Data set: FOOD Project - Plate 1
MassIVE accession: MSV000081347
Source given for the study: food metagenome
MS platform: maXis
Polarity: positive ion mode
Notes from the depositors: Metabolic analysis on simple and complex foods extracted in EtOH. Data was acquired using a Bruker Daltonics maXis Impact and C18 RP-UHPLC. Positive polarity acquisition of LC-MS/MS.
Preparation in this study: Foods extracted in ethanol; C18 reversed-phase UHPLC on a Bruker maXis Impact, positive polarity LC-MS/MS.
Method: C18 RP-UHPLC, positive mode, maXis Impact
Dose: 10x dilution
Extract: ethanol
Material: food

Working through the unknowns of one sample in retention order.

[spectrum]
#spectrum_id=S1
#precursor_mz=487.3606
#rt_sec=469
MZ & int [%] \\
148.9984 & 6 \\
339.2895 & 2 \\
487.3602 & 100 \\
Ion formula C25H52NaO7+; adduct and structure open. This ion alone may not settle the call.

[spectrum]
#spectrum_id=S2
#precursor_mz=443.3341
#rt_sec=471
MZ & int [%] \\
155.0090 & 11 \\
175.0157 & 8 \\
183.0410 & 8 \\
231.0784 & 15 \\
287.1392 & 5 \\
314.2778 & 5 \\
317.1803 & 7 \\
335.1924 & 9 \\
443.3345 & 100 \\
Best ion formula, uncertain: C23H48NaO6+. This ion alone may not settle the call.

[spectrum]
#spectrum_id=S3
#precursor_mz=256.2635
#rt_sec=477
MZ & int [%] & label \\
74.0617 & 2 &  \\
88.0765 & 11 & C4H10NO+ \\
102.0914 & 11 & C5H12NO+ \\
112.9940 & 1 &  \\
116.1069 & 3 & C6H14NO+ \\
130.1237 & 2 &  \\
144.1383 & 1 & C8H18NO+ \\
149.0134 & 1 &  \\
158.1541 & 1 & C9H20NO+ \\
172.1676 & 1 &  \\
186.1804 & 2 &  \\
214.2198 & 1 &  \\
256.2639 & 100 & C16H34NO+ precursor \\
Likely amylamine-C11:0, CCCCCCCCCCC(=O)NCCCCC or a close isomer (C16H33NO, [M+H]+). Likely class: Fatty Acyls.

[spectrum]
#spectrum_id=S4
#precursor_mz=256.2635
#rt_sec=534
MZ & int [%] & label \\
69.0715 & 12 &  \\
70.0652 & 11 & C4H8N+ \\
80.9506 & 6 &  \\
83.0865 & 15 & C6H11+ \\
84.0816 & 20 & C5H10N+ \\
95.0862 & 5 & C7H11+ \\
97.1022 & 10 & C7H13+ \\
238.2517 & 19 &  \\
256.2634 & 100 & C16H34NO+ precursor \\
Ion C16H34NO+, likely [M+H]+ of C16H33NO; structure open. A better scan would help confirm this.

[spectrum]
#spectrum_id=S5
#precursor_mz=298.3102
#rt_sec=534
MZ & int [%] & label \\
102.0913 & 5 & C5H12NO+ \\
116.1093 & 6 &  \\
130.1232 & 4 & C7H16NO+ \\
256.2632 & 23 & C16H34NO+ \\
257.2638 & 7 &  \\
298.3108 & 100 & C19H40NO+ precursor \\
[M+H]+ of C19H39NO; a weak lead is N-ethylheptadecanamide, CCCCCCCCCCCCCCCCC(=O)NCC or something close to it. Likely class: Fatty Acyls.

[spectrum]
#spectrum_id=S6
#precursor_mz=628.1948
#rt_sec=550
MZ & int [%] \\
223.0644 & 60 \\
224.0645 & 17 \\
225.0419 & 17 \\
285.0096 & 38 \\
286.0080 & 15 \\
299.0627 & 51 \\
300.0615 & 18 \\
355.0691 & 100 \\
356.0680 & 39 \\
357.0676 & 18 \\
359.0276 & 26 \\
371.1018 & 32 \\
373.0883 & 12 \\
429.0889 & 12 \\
Likely siloxane background ion.

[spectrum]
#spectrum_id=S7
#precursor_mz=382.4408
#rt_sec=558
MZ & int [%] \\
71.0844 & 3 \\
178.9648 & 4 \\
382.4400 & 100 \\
Ion formula C26H56N+; adduct and structure open. A better scan would help confirm this.

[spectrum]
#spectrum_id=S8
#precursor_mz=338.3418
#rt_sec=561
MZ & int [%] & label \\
83.0859 & 73 & C6H11+ \\
95.0858 & 58 & C7H11+ \\
97.0651 & 48 & C6H9O+ \\
97.1017 & 70 & C7H13+ \\
100.0770 & 67 &  \\
107.0854 & 49 & C8H11+ \\
111.0808 & 52 & C7H11O+ \\
114.0907 & 53 & C6H12NO+ \\
121.1006 & 65 & C9H13+ \\
128.1070 & 47 & C7H14NO+ \\
135.1169 & 64 & C10H15+ \\
149.1330 & 65 & C11H17+ \\
321.3148 & 42 & C22H41O+ \\
338.3423 & 100 & C22H44NO+ precursor \\
Ion C22H44NO+, likely [M+H]+ of C22H43NO; structure open. Likely class: Fatty Acyls.
